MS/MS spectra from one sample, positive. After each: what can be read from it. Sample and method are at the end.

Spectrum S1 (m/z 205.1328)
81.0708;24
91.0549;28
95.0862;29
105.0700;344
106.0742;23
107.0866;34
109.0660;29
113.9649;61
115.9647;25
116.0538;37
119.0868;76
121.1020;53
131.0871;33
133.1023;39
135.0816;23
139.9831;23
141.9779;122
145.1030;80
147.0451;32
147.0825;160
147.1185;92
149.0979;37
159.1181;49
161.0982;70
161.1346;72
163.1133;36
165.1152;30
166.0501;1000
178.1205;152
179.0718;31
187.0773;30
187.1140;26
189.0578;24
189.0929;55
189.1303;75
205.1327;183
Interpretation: Tentative composition C12H17N2O+. The call may need more than this one scan. Much of the strong signal is not assigned to this ion. Eluted at 3.0 min.

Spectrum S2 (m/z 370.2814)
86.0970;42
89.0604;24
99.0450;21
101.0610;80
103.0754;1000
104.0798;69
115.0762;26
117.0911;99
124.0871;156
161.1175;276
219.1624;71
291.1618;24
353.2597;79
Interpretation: Likely formula C17H36O7 ([M+NH4]+, ion C17H40NO7+). Likely class: Organooxygen compounds. A better scan would help confirm this. Estimated probability 0.89. Eluted at 2.9 min.
Peaks:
  103.0754 C5H11O2+
  117.0911 C6H13O2+
  161.1175 C8H17O3+

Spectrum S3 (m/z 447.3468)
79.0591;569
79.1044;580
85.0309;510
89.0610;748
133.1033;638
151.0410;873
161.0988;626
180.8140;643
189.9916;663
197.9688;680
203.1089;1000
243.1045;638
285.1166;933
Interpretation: Tentative composition C28H47O4+. A better scan would help confirm this. Eluted at 2.9 min.

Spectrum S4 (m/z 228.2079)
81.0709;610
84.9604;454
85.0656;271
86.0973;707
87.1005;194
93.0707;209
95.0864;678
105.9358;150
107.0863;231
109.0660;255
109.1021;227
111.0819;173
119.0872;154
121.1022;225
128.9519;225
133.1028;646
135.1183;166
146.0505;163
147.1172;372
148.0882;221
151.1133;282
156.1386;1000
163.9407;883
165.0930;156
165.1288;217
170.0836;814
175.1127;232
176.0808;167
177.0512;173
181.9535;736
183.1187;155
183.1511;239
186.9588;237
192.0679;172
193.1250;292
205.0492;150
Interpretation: Tentative composition C12H26N3O+. A better scan would help confirm this. Eluted at 3.0 min.

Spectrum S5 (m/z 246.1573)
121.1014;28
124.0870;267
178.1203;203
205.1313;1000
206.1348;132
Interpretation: Tentative composition C12H21N3NaO+. Another ion of the same compound would help confirm this. Estimated probability 0.54. Eluted at 2.9 min.
Peaks:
  124.0870 C6H10N3+
  178.1203 C9H17NNaO+ (C3H4N2 lost)
  205.1313 C10H18N2NaO+ (C2H3N lost)

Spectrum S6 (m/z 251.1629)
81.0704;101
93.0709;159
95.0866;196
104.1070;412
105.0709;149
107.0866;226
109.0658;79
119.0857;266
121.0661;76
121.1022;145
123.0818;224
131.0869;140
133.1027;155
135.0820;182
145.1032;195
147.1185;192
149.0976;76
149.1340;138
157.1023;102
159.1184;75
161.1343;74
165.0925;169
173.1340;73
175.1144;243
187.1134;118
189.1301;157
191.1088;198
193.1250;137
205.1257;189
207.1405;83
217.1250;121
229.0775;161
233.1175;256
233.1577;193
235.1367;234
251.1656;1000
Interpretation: By mass alone: 119.0857 C9H11+, 104.1070 C5H14NO+, 81.0704 C6H9+. Possible markers: 104.1070 (choline). Eluted at 2.9 min.

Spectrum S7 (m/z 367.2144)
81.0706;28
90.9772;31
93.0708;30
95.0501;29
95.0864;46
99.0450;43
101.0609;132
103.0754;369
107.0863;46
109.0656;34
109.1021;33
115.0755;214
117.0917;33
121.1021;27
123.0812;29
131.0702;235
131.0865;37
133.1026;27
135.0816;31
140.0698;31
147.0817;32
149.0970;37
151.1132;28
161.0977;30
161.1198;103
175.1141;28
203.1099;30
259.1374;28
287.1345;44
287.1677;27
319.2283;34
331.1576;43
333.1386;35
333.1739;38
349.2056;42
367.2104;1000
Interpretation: By mass alone: 131.0702 C6H11O3+, 123.0812 C8H11O+, 117.0917 C6H13O2+, 115.0755 C6H11O2+, 109.0656 C7H9O+, 107.0863 C8H11+, 103.0754 C5H11O2+, 95.0864 C7H11+, 81.0706 C6H9+. Ranked ion formulas (unconfirmed): C19H32N2O3P+ (score 0.11, explains 70%). Eluted at 2.9 min.

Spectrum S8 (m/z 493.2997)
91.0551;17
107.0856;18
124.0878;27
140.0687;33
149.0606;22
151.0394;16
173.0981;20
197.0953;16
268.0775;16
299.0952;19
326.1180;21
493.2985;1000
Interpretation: Likely formula C22H46O10 ([M+Na]+, ion C22H46NaO10+). Another ion of the same compound would help confirm this. Estimated probability 0.78. Eluted at 2.9 min.
Peaks:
  91.0551 C7H7+
  107.0856 C8H11+
  149.0606 C9H9O2+
  151.0394 C8H7O3+
  197.0953 C14H13O+
  493.2985 precursor

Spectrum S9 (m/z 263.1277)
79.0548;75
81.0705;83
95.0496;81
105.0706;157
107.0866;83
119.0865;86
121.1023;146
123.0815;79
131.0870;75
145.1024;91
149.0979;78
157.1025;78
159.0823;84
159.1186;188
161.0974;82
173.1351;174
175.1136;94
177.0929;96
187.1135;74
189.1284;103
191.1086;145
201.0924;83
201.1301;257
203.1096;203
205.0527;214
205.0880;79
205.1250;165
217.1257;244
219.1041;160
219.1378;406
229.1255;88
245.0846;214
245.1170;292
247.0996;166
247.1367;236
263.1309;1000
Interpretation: Losses from the precursor: H2O to 245.1170, CO2 to 219.1378. By mass alone: 105.0706 C8H9+, 95.0496 C6H7O+, 81.0705 C6H9+, 79.0548 C6H7+. Eluted at 2.9 min.

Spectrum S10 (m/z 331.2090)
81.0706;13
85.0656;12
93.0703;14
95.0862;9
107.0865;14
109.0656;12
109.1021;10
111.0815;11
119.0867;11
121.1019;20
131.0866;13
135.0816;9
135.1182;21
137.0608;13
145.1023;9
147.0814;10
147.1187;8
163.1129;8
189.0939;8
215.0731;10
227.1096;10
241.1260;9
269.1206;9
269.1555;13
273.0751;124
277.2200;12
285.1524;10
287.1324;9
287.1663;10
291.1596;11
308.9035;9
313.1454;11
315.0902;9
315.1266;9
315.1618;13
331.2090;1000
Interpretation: Tentative composition C15H32NaO6+. Another ion of the same compound would help confirm this. Eluted at 2.9 min.

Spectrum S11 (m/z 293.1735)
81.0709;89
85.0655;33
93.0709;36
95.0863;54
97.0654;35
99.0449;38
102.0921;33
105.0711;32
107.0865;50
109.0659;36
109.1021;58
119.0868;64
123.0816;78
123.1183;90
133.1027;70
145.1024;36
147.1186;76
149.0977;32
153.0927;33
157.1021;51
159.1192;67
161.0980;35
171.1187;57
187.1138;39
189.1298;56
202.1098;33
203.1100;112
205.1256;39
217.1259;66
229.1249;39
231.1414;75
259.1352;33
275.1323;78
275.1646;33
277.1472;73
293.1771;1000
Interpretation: Losses from the precursor: C3H9NO2 to 202.1098. By mass alone: 102.0921 C5H12NO+, 99.0449 C5H7O2+, 97.0654 C6H9O+, 95.0863 C7H11+, 85.0655 C5H9O+. Eluted at 3.0 min.

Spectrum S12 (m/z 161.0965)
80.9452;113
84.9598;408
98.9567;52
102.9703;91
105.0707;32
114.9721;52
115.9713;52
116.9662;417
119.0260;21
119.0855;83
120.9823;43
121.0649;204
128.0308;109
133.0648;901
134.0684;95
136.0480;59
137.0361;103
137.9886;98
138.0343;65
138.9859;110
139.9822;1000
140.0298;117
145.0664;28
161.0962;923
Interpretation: Tentative composition C11H13O+. Another ion of the same compound would help confirm this. Much of the strong signal is not assigned to this ion. Eluted at 2.9 min.

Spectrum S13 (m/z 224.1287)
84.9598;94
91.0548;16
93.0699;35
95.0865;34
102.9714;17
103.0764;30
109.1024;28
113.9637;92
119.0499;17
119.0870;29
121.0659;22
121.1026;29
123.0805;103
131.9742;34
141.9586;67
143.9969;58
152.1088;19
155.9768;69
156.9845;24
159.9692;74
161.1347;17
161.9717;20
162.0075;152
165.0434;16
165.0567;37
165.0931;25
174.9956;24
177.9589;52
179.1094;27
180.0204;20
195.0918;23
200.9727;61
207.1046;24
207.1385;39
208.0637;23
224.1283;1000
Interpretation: Tentative composition C12H18NO3+. The call may need more than this one scan. Eluted at 3.0 min.

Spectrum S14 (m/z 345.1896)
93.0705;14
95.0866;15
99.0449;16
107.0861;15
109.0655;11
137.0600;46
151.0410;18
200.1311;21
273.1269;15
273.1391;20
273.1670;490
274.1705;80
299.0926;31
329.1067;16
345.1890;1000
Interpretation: Likely formula C15H30O7 ([M+Na]+, ion C15H30NaO7+). Estimated probability 0.86. Eluted at 2.9 min.
Peaks:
  137.0600 C8H9O2+
  273.1670 C12H26NaO5+ (C3H4O2 lost)
  345.1890 precursor
Possible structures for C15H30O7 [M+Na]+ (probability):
  CCCCOCCOCCOCCOCCOCCC(=O)O (0.48)
  CC(O)COC(C)COC(C)COC(C)COCCC(=O)O (0.08)
  none of these (0.44)

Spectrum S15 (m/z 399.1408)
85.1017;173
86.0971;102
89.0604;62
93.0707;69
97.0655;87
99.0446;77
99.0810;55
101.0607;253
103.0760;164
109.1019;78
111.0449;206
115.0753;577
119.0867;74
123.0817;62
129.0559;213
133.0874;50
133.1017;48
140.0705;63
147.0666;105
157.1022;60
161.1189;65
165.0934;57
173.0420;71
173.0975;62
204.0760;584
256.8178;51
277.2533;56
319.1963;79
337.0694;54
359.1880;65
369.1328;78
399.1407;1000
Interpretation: By mass alone: 147.0666 C7H7N4+, 133.1017 C10H13+, 115.0753 C6H11O2+, 111.0449 C6H7O2+, 109.1019 C8H13+, 103.0760 C5H11O2+, 99.0810 C6H11O+, 99.0446 C5H7O2+, 97.0655 C6H9O+, 93.0707 C7H9+, 89.0604 C4H9O2+, 86.0971 C5H12N+, 85.1017 C6H13+. Possible markers: 86.0971 (leucine or isoleucine immonium). Eluted at 2.9 min.

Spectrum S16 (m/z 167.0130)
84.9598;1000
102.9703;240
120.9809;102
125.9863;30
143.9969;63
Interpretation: Likely inorganic or metal-containing ion. Estimated probability 0.80. Eluted at 2.9 min.

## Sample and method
Organism or sample type: Zea mays with Bacillus subtilis
Acquired on: Q-Exactive
Preparation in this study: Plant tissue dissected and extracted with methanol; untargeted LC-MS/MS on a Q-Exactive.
Extract: methanol
Treatment: Bacillus subtilis inoculation
Material: corn plant tissue
Dataset: Corn-Bacillus Interaction V
Tags: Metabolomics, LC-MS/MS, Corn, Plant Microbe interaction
